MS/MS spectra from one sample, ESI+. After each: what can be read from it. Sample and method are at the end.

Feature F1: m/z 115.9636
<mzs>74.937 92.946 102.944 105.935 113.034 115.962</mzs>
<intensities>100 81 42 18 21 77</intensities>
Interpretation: Likely inorganic or metal-containing ion. This scan alone may not settle the call. Eluted at 10.3 min.

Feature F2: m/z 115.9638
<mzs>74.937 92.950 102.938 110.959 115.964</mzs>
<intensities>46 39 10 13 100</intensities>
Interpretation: Likely inorganic or metal-containing ion. Eluted at 10.2 min.

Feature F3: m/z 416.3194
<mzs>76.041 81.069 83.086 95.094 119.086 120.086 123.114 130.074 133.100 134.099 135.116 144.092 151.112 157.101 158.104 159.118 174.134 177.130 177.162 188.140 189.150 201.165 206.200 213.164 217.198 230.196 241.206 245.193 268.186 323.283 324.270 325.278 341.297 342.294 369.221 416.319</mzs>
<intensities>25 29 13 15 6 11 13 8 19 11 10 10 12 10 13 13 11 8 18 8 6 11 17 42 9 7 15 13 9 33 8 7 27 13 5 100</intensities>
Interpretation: Ion formula probably C23H46NO3S+. Eluted at 9.3 min.

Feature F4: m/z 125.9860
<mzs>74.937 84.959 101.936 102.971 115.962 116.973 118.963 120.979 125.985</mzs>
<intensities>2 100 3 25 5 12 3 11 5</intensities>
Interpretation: Likely inorganic or metal-containing ion. Eluted at 10.3 min.

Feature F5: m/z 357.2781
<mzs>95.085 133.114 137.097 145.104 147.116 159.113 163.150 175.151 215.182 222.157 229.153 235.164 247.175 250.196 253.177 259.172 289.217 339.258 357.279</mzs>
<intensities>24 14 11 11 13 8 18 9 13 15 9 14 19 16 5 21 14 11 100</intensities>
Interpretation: Ion formula probably C24H37O2+. Eluted at 9.9 min.

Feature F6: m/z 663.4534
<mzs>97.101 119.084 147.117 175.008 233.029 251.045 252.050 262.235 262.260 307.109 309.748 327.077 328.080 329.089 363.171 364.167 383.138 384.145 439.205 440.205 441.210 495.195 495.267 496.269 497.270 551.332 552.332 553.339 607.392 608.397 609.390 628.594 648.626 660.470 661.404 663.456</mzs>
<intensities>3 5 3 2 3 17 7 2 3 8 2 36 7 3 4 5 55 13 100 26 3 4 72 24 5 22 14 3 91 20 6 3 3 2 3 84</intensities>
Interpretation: Precursor loses C4H8 to 607.392. Likely Tris(2,4-di-tert-butylphenyl)phosphate, CC(C)(C)c1ccc(OP(=O)(Oc2ccc(C(C)(C)C)cc2C(C)(C)C)Oc2ccc(C(C)(C)C)cc2C(C)(C)C)c(C(C)(C)C)c1 (C42H63O4P, [M+H]+). Eluted at 9.1 min.
Structure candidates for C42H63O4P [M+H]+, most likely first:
Tris(2,4-di-tert-butylphenyl)phosphate, CC(C)(C)c1ccc(OP(=O)(Oc2ccc(C(C)(C)C)cc2C(C)(C)C)Oc2ccc(C(C)(C)C)cc2C(C)(C)C)c(C(C)(C)C)c1: 81%
other: 19%

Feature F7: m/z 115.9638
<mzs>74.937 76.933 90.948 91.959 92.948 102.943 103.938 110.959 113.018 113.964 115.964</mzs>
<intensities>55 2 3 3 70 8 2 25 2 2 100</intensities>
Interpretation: Likely inorganic or metal-containing ion. Eluted at 10.2 min.

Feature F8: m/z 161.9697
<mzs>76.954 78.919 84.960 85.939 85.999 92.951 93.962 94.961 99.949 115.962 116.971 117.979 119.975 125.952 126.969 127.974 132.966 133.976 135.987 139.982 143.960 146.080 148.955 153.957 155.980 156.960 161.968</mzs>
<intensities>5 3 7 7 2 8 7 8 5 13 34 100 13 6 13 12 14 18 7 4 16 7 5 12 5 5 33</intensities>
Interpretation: Likely inorganic or metal-containing ion. Eluted at 10.2 min.

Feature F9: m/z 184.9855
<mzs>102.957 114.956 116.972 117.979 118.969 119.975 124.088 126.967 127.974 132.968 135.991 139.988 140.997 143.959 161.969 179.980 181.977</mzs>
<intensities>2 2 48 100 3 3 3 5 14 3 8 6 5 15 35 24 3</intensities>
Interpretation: Likely inorganic or metal-containing ion. Eluted at 10.2 min.

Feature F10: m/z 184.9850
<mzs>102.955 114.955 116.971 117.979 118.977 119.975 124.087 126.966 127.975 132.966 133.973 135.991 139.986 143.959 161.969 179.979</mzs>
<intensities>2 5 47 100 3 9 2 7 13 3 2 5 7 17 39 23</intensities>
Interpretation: Likely inorganic or metal-containing ion. Eluted at 10.2 min.

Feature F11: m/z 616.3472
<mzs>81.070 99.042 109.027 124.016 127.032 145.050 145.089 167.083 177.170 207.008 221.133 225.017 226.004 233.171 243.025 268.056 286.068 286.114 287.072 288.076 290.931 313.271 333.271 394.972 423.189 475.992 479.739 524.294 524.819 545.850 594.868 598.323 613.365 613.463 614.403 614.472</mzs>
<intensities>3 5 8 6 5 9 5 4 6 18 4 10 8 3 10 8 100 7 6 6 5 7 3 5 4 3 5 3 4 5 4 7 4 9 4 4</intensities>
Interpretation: C27H55NO12P+; most likely C27H54NO12P as [M+H]+. No structure assigned. This scan alone may not settle the call. Eluted at 10.1 min.

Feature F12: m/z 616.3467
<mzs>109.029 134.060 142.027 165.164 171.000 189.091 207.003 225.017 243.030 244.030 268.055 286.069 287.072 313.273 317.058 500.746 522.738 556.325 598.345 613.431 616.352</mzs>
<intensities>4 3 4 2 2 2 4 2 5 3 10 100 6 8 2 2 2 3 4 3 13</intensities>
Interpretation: C27H55NO12P+; most likely C27H54NO12P as [M+H]+. No structure assigned. Class: Glycerophospholipids. Eluted at 10.1 min.

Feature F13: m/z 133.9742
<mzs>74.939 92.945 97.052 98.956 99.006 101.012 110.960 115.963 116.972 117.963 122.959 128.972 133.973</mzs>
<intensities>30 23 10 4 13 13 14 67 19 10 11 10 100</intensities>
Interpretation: Likely inorganic or metal-containing ion. Eluted at 10.2 min.

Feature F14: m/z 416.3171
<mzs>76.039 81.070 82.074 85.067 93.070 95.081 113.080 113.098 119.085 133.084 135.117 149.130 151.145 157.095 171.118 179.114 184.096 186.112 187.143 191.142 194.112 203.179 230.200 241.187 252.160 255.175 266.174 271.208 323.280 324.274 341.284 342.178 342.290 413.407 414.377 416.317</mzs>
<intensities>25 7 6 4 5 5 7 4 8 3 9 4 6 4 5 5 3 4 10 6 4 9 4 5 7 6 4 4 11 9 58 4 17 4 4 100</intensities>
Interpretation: Precursor loses C2H5NO2 to 341.284. [M+H-H2O]+ of C26H43NO4; a weak lead is Glycolithocholic acid, CC(CCC(=O)NCC(=O)O)C1CCC2C3CCC4CC(O)CCC4(C)C3CCC12C or something close to it. Eluted at 9.3 min.
Structure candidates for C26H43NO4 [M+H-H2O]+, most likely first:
Glycolithocholic acid, CC(CCC(=O)NCC(=O)O)C1CCC2C3CCC4CC(O)CCC4(C)C3CCC12C: 26%
other: 74%

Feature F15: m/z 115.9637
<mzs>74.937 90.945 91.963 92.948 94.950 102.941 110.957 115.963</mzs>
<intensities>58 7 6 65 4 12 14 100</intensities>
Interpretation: Likely inorganic or metal-containing ion. Eluted at 10.2 min.

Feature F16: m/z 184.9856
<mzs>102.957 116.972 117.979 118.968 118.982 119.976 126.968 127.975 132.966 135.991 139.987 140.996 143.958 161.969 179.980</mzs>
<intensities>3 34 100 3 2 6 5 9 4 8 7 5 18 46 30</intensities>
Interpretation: Likely inorganic or metal-containing ion. Eluted at 10.2 min.

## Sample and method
Source: Homo sapiens
Mass spectrometer: maXis
Preparation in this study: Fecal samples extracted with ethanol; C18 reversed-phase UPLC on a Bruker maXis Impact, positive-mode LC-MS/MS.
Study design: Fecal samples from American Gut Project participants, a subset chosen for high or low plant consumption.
Method: C18 RP-UPLC, Bruker maXis Impact, positive mode
Extract: ethanol
Material: feces
Dataset: AGP high/low plant consumption subset
Tags: fecal, human
Accession: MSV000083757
